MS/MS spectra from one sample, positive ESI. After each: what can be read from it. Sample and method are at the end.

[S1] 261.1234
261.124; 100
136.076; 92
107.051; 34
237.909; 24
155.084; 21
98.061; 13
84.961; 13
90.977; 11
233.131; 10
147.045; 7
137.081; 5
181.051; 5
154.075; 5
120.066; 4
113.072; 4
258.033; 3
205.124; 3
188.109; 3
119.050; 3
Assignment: The ion is C14H17N2O3+. This scan alone may not settle the call. Observed at 87 s.

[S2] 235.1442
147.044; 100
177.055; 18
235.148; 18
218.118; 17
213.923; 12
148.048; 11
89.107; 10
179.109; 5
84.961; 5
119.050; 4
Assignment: [M+H]+ of C13H18N2O2, probably Coumaroyl putrescin, NCCCCNC(=O)C=Cc1ccc(O)cc1. Observed at 83 s.
Annotated peaks: m/z 89.107 C4H13N2+ (C9H6O2 lost); m/z 147.044 C9H7O2+ coumaroyl acylium; m/z 218.118 C13H16NO2+ (NH3 lost)
Chance of each structure for C13H18N2O2 [M+H]+: Coumaroyl putrescin, NCCCCNC(=O)C=Cc1ccc(O)cc1, p=76%; none of these, p=24%

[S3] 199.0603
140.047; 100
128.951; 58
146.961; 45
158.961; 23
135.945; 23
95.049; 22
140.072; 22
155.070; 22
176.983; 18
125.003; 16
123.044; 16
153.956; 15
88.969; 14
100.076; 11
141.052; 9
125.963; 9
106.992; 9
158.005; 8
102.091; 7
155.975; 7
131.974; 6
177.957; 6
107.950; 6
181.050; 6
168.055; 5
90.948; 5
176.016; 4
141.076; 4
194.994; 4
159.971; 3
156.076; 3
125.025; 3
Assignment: [M+H]+ of C9H10O5; a weak lead is Syringic acid, COc1cc(C(=O)O)cc(OC)c1O or something close to it. Much of the strong signal is not assigned to this ion. Observed at 82 s.

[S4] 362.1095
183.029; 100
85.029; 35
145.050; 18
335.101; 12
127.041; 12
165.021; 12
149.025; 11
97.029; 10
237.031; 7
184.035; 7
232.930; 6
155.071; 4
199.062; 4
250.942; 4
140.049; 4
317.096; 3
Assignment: C14H20NO10+; most likely C14H16O10 as [M+NH4]+. No structure assigned. Observed at 86 s.
Annotated peaks: m/z 85.029 C4H5O2+; m/z 97.029 C5H5O2+; m/z 145.050 C6H9O4+; m/z 183.029 C8H7O5+ (C6H13NO5 lost)
Chance of each structure for C14H16O10 [M+NH4]+: O=C(O)c1cc(OC2OC(CO)C(O)C(O)C2O)cc(C(=O)O)c1, p=30%; none of these, p=70%

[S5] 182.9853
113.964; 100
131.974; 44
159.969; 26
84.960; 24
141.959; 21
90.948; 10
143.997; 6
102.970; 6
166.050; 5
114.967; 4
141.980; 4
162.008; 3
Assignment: Likely inorganic or metal-containing ion. Observed at 82 s.

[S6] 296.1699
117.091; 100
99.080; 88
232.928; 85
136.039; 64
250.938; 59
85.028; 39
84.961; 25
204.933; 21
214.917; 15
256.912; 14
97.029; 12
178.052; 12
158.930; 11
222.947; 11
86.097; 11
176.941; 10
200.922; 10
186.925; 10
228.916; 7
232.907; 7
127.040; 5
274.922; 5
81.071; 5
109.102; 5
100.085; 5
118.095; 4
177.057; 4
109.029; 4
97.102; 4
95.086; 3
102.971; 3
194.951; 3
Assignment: Ion formula probably C12H26NO7+. Observed at 84 s.
Annotated peaks: m/z 81.071 C6H9+; m/z 85.028 C4H5O2+; m/z 97.029 C5H5O2+ (C7H21NO5 lost); m/z 99.080 C6H11O+ (C6H15NO6 lost); m/z 109.029 C6H5O2+ (C6H21NO5 lost); m/z 109.102 C8H13+ (C4H13NO7 lost); m/z 117.091 C6H13O2+ (C6H13NO5 lost); m/z 127.040 C6H7O3+ (C6H19NO4 lost)

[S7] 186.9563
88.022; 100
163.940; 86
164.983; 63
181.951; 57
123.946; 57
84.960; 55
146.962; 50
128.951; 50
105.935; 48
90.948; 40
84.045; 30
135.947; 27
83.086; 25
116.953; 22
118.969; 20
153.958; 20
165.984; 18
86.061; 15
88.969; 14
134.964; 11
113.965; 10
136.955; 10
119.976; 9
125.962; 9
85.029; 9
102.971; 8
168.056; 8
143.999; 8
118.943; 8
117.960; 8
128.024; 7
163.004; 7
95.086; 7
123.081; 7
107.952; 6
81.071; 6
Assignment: Likely inorganic or metal-containing ion. Observed at 85 s.

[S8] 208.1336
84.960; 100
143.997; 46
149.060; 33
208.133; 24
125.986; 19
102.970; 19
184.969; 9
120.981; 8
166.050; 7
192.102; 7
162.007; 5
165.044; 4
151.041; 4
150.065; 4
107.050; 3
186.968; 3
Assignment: Ion formula probably C12H18NO2+. Much of the strong signal is not assigned to this ion. Observed at 88 s.

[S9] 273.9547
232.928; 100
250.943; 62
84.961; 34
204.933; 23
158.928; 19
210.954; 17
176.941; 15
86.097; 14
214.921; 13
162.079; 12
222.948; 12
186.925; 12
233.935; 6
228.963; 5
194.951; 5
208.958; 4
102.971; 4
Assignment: Likely inorganic or metal-containing ion. Observed at 89 s.

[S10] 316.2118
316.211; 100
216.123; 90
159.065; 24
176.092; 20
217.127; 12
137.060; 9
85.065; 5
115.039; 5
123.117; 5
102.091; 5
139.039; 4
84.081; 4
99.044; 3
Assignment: [M+H]+ of C16H29NO5; best candidate, uncertain: COC(=O)CCC(=O)OCCN1C(C)(C)CC(O)CC1(C)C. Observed at 88 s.
Annotated peaks: m/z 84.081 C5H10N+; m/z 85.065 C5H9O+; m/z 102.091 C5H12NO+; m/z 115.039 C5H7O3+; m/z 123.117 C9H15+ (C7H15NO5 lost); m/z 137.060 C8H9O2+ (C8H21NO3 lost); m/z 139.039 C7H7O3+ (C9H23NO2 lost); m/z 159.065 C7H11O4+ (C9H19NO lost); m/z 176.092 C7H14NO4+ (C9H16O lost); m/z 216.123 C10H18NO4+ (C6H12O lost); m/z 316.211 precursor
Chance of each structure for C16H29NO5 [M+H]+: COC(=O)CCC(=O)OCCN1C(C)(C)CC(O)CC1(C)C, p=65%; C=C(CC(=O)OC)OOCCN1C(C)(C)CC(O)CC1(C)C, p=6%; COC(=O)CCC(=O)OCCN1C(C)(C)CCC(O)C1(C)C, p=3%; none of these, p=26%

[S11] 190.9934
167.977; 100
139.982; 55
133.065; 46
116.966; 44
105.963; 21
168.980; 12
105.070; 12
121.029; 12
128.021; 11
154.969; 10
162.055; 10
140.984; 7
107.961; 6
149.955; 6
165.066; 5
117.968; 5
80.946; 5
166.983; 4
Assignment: Likely inorganic or metal-containing ion. Observed at 87 s.

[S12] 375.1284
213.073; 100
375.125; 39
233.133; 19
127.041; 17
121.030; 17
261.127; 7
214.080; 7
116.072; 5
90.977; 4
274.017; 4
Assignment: Ion formula probably C14H24NaO10+. This scan alone may not settle the call. Observed at 81 s.
Annotated peaks: m/z 213.073 C8H14NaO5+ (C6H10O5 lost); m/z 375.125 precursor

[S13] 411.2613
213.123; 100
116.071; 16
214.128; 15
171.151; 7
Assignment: [M+H]+ of C20H34N4O5; probably CC(C)C(N)C(=O)NC(C(=O)N1CCCC1C(=O)N1CCCC1C(=O)O)C(C)C or a near isomer. Observed at 88 s.
Annotated peaks: m/z 116.071 C5H10NO2+; m/z 213.123 C10H17N2O3+ (C10H18N2O2 lost)
Chance of each structure for C20H34N4O5 [M+H]+: CC(C)C(N)C(=O)NC(C(=O)N1CCCC1C(=O)N1CCCC1C(=O)O)C(C)C, p=78%; none of these, p=22%

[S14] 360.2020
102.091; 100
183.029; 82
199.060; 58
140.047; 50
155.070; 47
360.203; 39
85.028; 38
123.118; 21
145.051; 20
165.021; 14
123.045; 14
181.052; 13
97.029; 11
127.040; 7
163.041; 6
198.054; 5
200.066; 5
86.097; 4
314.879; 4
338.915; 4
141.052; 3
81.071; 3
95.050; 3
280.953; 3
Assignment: Ion formula probably C17H30NO7+. This scan alone may not settle the call. Observed at 81 s.
Annotated peaks: m/z 85.028 C4H5O2+; m/z 86.097 C5H12N+; m/z 97.029 C5H5O2+; m/z 102.091 C5H12NO+; m/z 127.040 C6H7O3+; m/z 140.047 C7H8O3+•; m/z 145.051 C9H7NO+•; m/z 155.070 C8H11O3+; m/z 181.052 C12H7NO+•; m/z 183.029 C8H7O5+ (C9H23NO2 lost); m/z 198.054 C12H8NO2+ (C5H22O5 lost); m/z 199.060 C9H11O5+ (C8H19NO2 lost); m/z 360.203 precursor

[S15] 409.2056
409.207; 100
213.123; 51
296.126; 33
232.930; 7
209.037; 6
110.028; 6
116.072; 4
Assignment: Ion formula probably C17H30N4NaO6+. This scan alone may not settle the call. Observed at 84 s.
Annotated peaks: m/z 213.123 C10H17N2O3+ (C7H13N2NaO3 lost); m/z 409.207 precursor

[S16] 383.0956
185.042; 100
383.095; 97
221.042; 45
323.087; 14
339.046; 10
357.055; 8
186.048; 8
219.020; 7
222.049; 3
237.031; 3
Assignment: C15H20NaO10+; most likely C15H20O10 as [M+Na]+. No structure assigned. Observed at 85 s.
Annotated peaks: m/z 185.042 C6H10NaO5+ (C9H10O5 lost); m/z 221.042 C9H10NaO5+ (C6H10O5 lost); m/z 383.095 precursor
Chance of each structure for C15H20O10 [M+Na]+: Benzoic acid + 1O, 2MeO, O-Hex, COc1cc(C(=O)OC2OC(CO)C(O)C(O)C2O)cc(OC)c1O, p=7%; Glucosyringic acid, COc1cc(C(=O)O)cc(OC)c1OC1OC(CO)C(O)C(O)C1O, p=5%; none of these, p=88%

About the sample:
Species: Zea mays
Mass spectrometer: Q-Exactive
Preparation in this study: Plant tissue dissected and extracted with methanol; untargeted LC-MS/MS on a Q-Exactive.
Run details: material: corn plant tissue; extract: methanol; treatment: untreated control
Study: Corn-Bacillus Interaction V
Repository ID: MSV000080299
